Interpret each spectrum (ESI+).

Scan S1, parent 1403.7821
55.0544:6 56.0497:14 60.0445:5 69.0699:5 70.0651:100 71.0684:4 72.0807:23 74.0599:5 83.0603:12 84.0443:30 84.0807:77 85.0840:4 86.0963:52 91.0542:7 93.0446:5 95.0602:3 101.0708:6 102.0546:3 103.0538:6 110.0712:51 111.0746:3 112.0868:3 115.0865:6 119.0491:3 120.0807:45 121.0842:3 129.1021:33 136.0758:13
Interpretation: By mass alone: 136.0758 C8H10NO+, 129.1021 C6H13N2O+, 120.0807 C8H10N+, 115.0865 C5H11N2O+, 110.0712 C5H8N3+, 103.0538 C8H7+, 101.0708 C4H9N2O+, 93.0446 C5H5N2+, 91.0542 C7H7+, 86.0963 C5H12N+, 84.0807 C5H10N+, 84.0443 C4H6NO+, 83.0603 C4H7N2+, 74.0599 C3H8NO+, 72.0807 C4H10N+, 70.0651 C4H8N+, 56.0497 C3H6N+, 55.0544 C4H7+. Often a marker: 120.0807 (phenylalanine immonium), 110.0712 (histidine immonium), 86.0963 (leucine or isoleucine immonium); isomers are possible. tR 5.2 min.

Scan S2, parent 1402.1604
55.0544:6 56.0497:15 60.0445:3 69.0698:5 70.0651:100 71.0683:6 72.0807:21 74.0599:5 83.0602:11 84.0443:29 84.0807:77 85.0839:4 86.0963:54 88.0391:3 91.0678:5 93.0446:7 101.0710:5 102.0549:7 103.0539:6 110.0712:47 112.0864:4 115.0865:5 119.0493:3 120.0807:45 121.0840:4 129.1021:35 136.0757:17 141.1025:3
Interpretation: By mass alone: 136.0757 C8H10NO+, 129.1021 C6H13N2O+, 120.0807 C8H10N+, 110.0712 C5H8N3+, 103.0539 C8H7+, 102.0549 C4H8NO2+, 101.0710 C4H9N2O+, 93.0446 C5H5N2+, 86.0963 C5H12N+, 84.0807 C5H10N+, 84.0443 C4H6NO+, 83.0602 C4H7N2+, 72.0807 C4H10N+, 70.0651 C4H8N+, 56.0497 C3H6N+, 55.0544 C4H7+. Often a marker: 136.0757 (tyrosine immonium), 120.0807 (phenylalanine immonium), 110.0712 (histidine immonium); isomers are possible. tR 5.2 min.

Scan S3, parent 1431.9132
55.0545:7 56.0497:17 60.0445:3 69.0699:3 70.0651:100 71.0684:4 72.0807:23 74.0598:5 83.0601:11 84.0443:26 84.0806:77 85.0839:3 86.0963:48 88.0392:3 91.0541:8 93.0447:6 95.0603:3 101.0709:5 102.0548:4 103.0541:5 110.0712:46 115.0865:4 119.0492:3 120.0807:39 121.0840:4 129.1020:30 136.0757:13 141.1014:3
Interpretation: By mass alone: 136.0757 C8H10NO+, 129.1020 C6H13N2O+, 120.0807 C8H10N+, 110.0712 C5H8N3+, 103.0541 C8H7+, 101.0709 C4H9N2O+, 93.0447 C5H5N2+, 91.0541 C7H7+, 86.0963 C5H12N+, 84.0806 C5H10N+, 84.0443 C4H6NO+, 83.0601 C4H7N2+, 72.0807 C4H10N+, 70.0651 C4H8N+, 56.0497 C3H6N+, 55.0545 C4H7+. Often a marker: 120.0807 (phenylalanine immonium), 110.0712 (histidine immonium), 86.0963 (leucine or isoleucine immonium); isomers are possible. tR 5.2 min.

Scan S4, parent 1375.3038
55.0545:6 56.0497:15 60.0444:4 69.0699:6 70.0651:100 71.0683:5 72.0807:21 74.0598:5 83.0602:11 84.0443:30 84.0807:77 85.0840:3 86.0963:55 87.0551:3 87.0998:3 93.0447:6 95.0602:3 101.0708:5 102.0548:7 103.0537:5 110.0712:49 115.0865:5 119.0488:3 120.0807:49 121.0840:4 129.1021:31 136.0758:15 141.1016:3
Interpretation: By mass alone: 136.0758 C8H10NO+, 129.1021 C6H13N2O+, 120.0807 C8H10N+, 115.0865 C5H11N2O+, 110.0712 C5H8N3+, 103.0537 C8H7+, 102.0548 C4H8NO2+, 101.0708 C4H9N2O+, 93.0447 C5H5N2+, 86.0963 C5H12N+, 84.0807 C5H10N+, 84.0443 C4H6NO+, 83.0602 C4H7N2+, 74.0598 C3H8NO+, 72.0807 C4H10N+, 70.0651 C4H8N+, 69.0699 C5H9+, 56.0497 C3H6N+, 55.0545 C4H7+. Often a marker: 120.0807 (phenylalanine immonium), 110.0712 (histidine immonium), 86.0963 (leucine or isoleucine immonium); isomers are possible. tR 5.2 min.

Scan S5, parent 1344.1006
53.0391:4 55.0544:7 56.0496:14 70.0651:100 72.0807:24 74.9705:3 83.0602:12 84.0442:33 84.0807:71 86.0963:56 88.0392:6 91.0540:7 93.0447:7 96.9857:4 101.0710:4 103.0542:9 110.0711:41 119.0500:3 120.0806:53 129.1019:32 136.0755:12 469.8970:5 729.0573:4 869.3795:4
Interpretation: By mass alone: 136.0755 C8H10NO+, 129.1019 C6H13N2O+, 120.0806 C8H10N+, 110.0711 C5H8N3+, 103.0542 C8H7+, 93.0447 C5H5N2+, 91.0540 C7H7+, 88.0392 C3H6NO2+, 86.0963 C5H12N+, 84.0807 C5H10N+, 84.0442 C4H6NO+, 83.0602 C4H7N2+, 72.0807 C4H10N+, 70.0651 C4H8N+, 56.0496 C3H6N+, 55.0544 C4H7+. Often a marker: 120.0806 (phenylalanine immonium), 110.0711 (histidine immonium), 86.0963 (leucine or isoleucine immonium); isomers are possible. tR 5.2 min.

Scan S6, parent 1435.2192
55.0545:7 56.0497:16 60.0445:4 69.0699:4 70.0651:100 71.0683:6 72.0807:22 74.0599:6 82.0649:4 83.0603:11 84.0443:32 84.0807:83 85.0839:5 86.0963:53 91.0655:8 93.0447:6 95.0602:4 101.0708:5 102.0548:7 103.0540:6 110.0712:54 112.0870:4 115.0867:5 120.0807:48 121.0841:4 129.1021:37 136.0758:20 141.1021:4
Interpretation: By mass alone: 136.0758 C8H10NO+, 129.1021 C6H13N2O+, 120.0807 C8H10N+, 115.0867 C5H11N2O+, 110.0712 C5H8N3+, 103.0540 C8H7+, 102.0548 C4H8NO2+, 101.0708 C4H9N2O+, 93.0447 C5H5N2+, 86.0963 C5H12N+, 84.0807 C5H10N+, 84.0443 C4H6NO+, 83.0603 C4H7N2+, 74.0599 C3H8NO+, 72.0807 C4H10N+, 70.0651 C4H8N+, 56.0497 C3H6N+, 55.0545 C4H7+. Often a marker: 136.0758 (tyrosine immonium), 120.0807 (phenylalanine immonium), 110.0712 (histidine immonium); isomers are possible. tR 5.2 min.

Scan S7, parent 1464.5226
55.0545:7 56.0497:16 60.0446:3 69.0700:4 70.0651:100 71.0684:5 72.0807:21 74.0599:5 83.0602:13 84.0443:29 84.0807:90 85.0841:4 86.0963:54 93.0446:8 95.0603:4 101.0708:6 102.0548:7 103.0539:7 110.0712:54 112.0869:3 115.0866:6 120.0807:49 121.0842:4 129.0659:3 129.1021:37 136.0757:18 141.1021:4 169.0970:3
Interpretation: By mass alone: 136.0757 C8H10NO+, 129.1021 C6H13N2O+, 120.0807 C8H10N+, 115.0866 C5H11N2O+, 110.0712 C5H8N3+, 103.0539 C8H7+, 102.0548 C4H8NO2+, 101.0708 C4H9N2O+, 93.0446 C5H5N2+, 86.0963 C5H12N+, 84.0807 C5H10N+, 84.0443 C4H6NO+, 83.0602 C4H7N2+, 72.0807 C4H10N+, 70.0651 C4H8N+, 56.0497 C3H6N+, 55.0545 C4H7+. Often a marker: 136.0757 (tyrosine immonium), 120.0807 (phenylalanine immonium), 110.0712 (histidine immonium); isomers are possible. tR 5.2 min.

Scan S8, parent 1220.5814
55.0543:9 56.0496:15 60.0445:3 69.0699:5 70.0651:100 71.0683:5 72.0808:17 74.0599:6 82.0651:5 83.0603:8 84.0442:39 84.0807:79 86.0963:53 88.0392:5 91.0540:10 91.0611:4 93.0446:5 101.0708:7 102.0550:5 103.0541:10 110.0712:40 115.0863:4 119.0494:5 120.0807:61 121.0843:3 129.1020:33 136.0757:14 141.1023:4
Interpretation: By mass alone: 136.0757 C8H10NO+, 129.1020 C6H13N2O+, 120.0807 C8H10N+, 110.0712 C5H8N3+, 103.0541 C8H7+, 101.0708 C4H9N2O+, 93.0446 C5H5N2+, 91.0540 C7H7+, 88.0392 C3H6NO2+, 86.0963 C5H12N+, 84.0807 C5H10N+, 84.0442 C4H6NO+, 83.0603 C4H7N2+, 74.0599 C3H8NO+, 72.0808 C4H10N+, 70.0651 C4H8N+, 56.0496 C3H6N+, 55.0543 C4H7+. Often a marker: 120.0807 (phenylalanine immonium), 110.0712 (histidine immonium), 86.0963 (leucine or isoleucine immonium); isomers are possible. tR 5.2 min.

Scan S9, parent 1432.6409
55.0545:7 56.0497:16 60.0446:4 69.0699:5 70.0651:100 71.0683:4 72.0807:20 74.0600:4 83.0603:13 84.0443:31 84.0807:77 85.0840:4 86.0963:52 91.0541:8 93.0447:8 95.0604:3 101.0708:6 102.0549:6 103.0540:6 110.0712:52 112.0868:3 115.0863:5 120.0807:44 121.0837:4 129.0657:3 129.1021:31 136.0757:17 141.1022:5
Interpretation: By mass alone: 136.0757 C8H10NO+, 129.1021 C6H13N2O+, 120.0807 C8H10N+, 110.0712 C5H8N3+, 103.0540 C8H7+, 102.0549 C4H8NO2+, 101.0708 C4H9N2O+, 93.0447 C5H5N2+, 91.0541 C7H7+, 86.0963 C5H12N+, 84.0807 C5H10N+, 84.0443 C4H6NO+, 83.0603 C4H7N2+, 72.0807 C4H10N+, 70.0651 C4H8N+, 69.0699 C5H9+, 56.0497 C3H6N+, 55.0545 C4H7+. Often a marker: 136.0757 (tyrosine immonium), 120.0807 (phenylalanine immonium), 110.0712 (histidine immonium); isomers are possible. tR 5.2 min.

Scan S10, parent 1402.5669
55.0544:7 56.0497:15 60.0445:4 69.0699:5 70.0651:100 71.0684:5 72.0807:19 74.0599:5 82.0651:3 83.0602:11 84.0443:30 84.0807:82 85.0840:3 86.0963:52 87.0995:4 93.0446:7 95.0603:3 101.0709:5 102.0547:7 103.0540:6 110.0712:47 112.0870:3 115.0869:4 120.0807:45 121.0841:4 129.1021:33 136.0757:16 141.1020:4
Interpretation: By mass alone: 136.0757 C8H10NO+, 129.1021 C6H13N2O+, 120.0807 C8H10N+, 110.0712 C5H8N3+, 103.0540 C8H7+, 102.0547 C4H8NO2+, 101.0709 C4H9N2O+, 93.0446 C5H5N2+, 86.0963 C5H12N+, 84.0807 C5H10N+, 84.0443 C4H6NO+, 83.0602 C4H7N2+, 72.0807 C4H10N+, 70.0651 C4H8N+, 56.0497 C3H6N+, 55.0544 C4H7+. Often a marker: 136.0757 (tyrosine immonium), 120.0807 (phenylalanine immonium), 110.0712 (histidine immonium); isomers are possible. tR 5.2 min.

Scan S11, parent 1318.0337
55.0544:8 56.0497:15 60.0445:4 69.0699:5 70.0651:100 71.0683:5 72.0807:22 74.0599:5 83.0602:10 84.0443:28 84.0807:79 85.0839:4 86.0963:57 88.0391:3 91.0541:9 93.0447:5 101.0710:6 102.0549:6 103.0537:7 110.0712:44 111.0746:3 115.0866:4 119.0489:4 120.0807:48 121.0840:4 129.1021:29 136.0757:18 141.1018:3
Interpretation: By mass alone: 136.0757 C8H10NO+, 129.1021 C6H13N2O+, 120.0807 C8H10N+, 110.0712 C5H8N3+, 103.0537 C8H7+, 102.0549 C4H8NO2+, 101.0710 C4H9N2O+, 91.0541 C7H7+, 86.0963 C5H12N+, 84.0807 C5H10N+, 84.0443 C4H6NO+, 83.0602 C4H7N2+, 72.0807 C4H10N+, 70.0651 C4H8N+, 56.0497 C3H6N+, 55.0544 C4H7+. Often a marker: 136.0757 (tyrosine immonium), 120.0807 (phenylalanine immonium), 110.0712 (histidine immonium); isomers are possible. tR 5.2 min.

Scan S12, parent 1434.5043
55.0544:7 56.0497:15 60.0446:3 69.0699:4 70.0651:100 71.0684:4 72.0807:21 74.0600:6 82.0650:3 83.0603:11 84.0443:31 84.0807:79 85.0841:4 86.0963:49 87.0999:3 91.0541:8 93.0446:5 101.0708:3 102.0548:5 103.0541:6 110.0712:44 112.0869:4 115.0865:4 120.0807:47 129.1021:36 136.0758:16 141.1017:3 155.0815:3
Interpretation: By mass alone: 136.0758 C8H10NO+, 129.1021 C6H13N2O+, 120.0807 C8H10N+, 110.0712 C5H8N3+, 103.0541 C8H7+, 102.0548 C4H8NO2+, 91.0541 C7H7+, 86.0963 C5H12N+, 84.0807 C5H10N+, 84.0443 C4H6NO+, 83.0603 C4H7N2+, 74.0600 C3H8NO+, 72.0807 C4H10N+, 70.0651 C4H8N+, 56.0497 C3H6N+, 55.0544 C4H7+. Often a marker: 136.0758 (tyrosine immonium), 120.0807 (phenylalanine immonium), 110.0712 (histidine immonium); isomers are possible. tR 5.2 min.

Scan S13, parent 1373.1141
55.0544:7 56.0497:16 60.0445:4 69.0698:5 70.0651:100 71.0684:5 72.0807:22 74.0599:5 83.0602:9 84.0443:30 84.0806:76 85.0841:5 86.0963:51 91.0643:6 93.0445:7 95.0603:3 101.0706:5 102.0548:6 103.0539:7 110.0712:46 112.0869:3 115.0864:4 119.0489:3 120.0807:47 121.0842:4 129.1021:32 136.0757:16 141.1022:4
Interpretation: By mass alone: 136.0757 C8H10NO+, 129.1021 C6H13N2O+, 120.0807 C8H10N+, 110.0712 C5H8N3+, 103.0539 C8H7+, 102.0548 C4H8NO2+, 101.0706 C4H9N2O+, 93.0445 C5H5N2+, 86.0963 C5H12N+, 84.0806 C5H10N+, 84.0443 C4H6NO+, 83.0602 C4H7N2+, 72.0807 C4H10N+, 70.0651 C4H8N+, 69.0698 C5H9+, 56.0497 C3H6N+, 55.0544 C4H7+. Often a marker: 136.0757 (tyrosine immonium), 120.0807 (phenylalanine immonium), 110.0712 (histidine immonium); isomers are possible. tR 5.2 min.

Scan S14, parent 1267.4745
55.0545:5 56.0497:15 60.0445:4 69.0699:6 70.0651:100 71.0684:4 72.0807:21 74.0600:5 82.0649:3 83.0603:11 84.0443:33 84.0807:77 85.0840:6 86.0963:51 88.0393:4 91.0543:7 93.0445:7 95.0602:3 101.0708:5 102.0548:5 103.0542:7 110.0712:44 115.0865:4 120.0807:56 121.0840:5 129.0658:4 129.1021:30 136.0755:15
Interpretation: By mass alone: 136.0755 C8H10NO+, 129.1021 C6H13N2O+, 120.0807 C8H10N+, 110.0712 C5H8N3+, 103.0542 C8H7+, 102.0548 C4H8NO2+, 101.0708 C4H9N2O+, 93.0445 C5H5N2+, 91.0543 C7H7+, 86.0963 C5H12N+, 84.0807 C5H10N+, 84.0443 C4H6NO+, 83.0603 C4H7N2+, 74.0600 C3H8NO+, 72.0807 C4H10N+, 70.0651 C4H8N+, 69.0699 C5H9+, 56.0497 C3H6N+, 55.0545 C4H7+. Often a marker: 136.0755 (tyrosine immonium), 120.0807 (phenylalanine immonium), 110.0712 (histidine immonium); isomers are possible. tR 5.2 min.

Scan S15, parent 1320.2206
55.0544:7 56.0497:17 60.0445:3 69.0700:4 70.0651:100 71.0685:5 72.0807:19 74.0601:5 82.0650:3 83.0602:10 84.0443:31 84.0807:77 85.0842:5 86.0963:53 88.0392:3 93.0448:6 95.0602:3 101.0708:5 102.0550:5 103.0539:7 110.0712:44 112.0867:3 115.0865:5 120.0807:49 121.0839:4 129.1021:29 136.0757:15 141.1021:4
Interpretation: By mass alone: 136.0757 C8H10NO+, 129.1021 C6H13N2O+, 120.0807 C8H10N+, 110.0712 C5H8N3+, 103.0539 C8H7+, 102.0550 C4H8NO2+, 101.0708 C4H9N2O+, 93.0448 C5H5N2+, 86.0963 C5H12N+, 84.0807 C5H10N+, 84.0443 C4H6NO+, 83.0602 C4H7N2+, 72.0807 C4H10N+, 70.0651 C4H8N+, 56.0497 C3H6N+, 55.0544 C4H7+. Often a marker: 120.0807 (phenylalanine immonium), 110.0712 (histidine immonium), 86.0963 (leucine or isoleucine immonium); isomers are possible. tR 5.2 min.

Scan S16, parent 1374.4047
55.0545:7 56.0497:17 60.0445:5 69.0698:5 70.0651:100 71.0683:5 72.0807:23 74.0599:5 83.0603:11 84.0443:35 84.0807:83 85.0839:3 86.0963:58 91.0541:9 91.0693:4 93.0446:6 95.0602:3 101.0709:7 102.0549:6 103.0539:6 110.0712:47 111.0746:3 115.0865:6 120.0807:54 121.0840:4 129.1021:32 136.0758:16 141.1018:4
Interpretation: By mass alone: 136.0758 C8H10NO+, 129.1021 C6H13N2O+, 120.0807 C8H10N+, 115.0865 C5H11N2O+, 110.0712 C5H8N3+, 103.0539 C8H7+, 102.0549 C4H8NO2+, 101.0709 C4H9N2O+, 93.0446 C5H5N2+, 91.0541 C7H7+, 86.0963 C5H12N+, 84.0807 C5H10N+, 84.0443 C4H6NO+, 83.0603 C4H7N2+, 72.0807 C4H10N+, 70.0651 C4H8N+, 56.0497 C3H6N+, 55.0545 C4H7+. Often a marker: 136.0758 (tyrosine immonium), 120.0807 (phenylalanine immonium), 110.0712 (histidine immonium); isomers are possible. tR 5.2 min.

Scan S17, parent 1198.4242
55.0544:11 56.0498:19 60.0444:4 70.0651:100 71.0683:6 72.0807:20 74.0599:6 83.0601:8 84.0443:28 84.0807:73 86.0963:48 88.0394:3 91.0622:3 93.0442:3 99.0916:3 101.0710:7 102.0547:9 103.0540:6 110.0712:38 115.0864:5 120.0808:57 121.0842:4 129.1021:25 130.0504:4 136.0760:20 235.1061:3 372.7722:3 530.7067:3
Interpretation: By mass alone: 136.0760 C8H10NO+, 129.1021 C6H13N2O+, 120.0808 C8H10N+, 115.0864 C5H11N2O+, 110.0712 C5H8N3+, 103.0540 C8H7+, 102.0547 C4H8NO2+, 101.0710 C4H9N2O+, 86.0963 C5H12N+, 84.0807 C5H10N+, 84.0443 C4H6NO+, 83.0601 C4H7N2+, 74.0599 C3H8NO+, 72.0807 C4H10N+, 70.0651 C4H8N+, 56.0498 C3H6N+, 55.0544 C4H7+. Often a marker: 136.0760 (tyrosine immonium), 120.0808 (phenylalanine immonium), 110.0712 (histidine immonium); isomers are possible. tR 5.2 min.

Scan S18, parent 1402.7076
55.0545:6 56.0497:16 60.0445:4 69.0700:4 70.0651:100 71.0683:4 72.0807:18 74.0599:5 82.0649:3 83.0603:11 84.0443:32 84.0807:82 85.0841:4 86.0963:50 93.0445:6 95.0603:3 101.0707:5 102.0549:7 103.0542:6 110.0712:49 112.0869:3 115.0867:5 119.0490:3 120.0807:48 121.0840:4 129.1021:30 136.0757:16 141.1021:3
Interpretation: By mass alone: 136.0757 C8H10NO+, 129.1021 C6H13N2O+, 120.0807 C8H10N+, 110.0712 C5H8N3+, 103.0542 C8H7+, 102.0549 C4H8NO2+, 93.0445 C5H5N2+, 86.0963 C5H12N+, 84.0807 C5H10N+, 84.0443 C4H6NO+, 83.0603 C4H7N2+, 74.0599 C3H8NO+, 72.0807 C4H10N+, 70.0651 C4H8N+, 56.0497 C3H6N+, 55.0545 C4H7+. Often a marker: 136.0757 (tyrosine immonium), 120.0807 (phenylalanine immonium), 110.0712 (histidine immonium); isomers are possible. tR 5.2 min.

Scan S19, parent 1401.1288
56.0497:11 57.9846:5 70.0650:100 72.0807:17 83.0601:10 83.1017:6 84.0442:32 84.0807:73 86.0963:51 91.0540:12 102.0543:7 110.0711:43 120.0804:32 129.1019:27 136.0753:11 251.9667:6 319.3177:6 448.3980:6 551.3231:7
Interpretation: By mass alone: 136.0753 C8H10NO+, 129.1019 C6H13N2O+, 120.0804 C8H10N+, 110.0711 C5H8N3+, 91.0540 C7H7+, 86.0963 C5H12N+, 84.0807 C5H10N+, 84.0442 C4H6NO+, 83.0601 C4H7N2+, 72.0807 C4H10N+, 70.0650 C4H8N+, 56.0497 C3H6N+. Often a marker: 120.0804 (phenylalanine immonium), 110.0711 (histidine immonium), 86.0963 (leucine or isoleucine immonium); isomers are possible. tR 5.2 min.

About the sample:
Species: Mus musculus
Mass spectrometer: Q Exactive
Material: blood serum
Extract: 70% methanol
Genotype: Baat knockout
Study: BAAT knockout mouse metabolome
Tags: Mouse, bile acid, BAAT
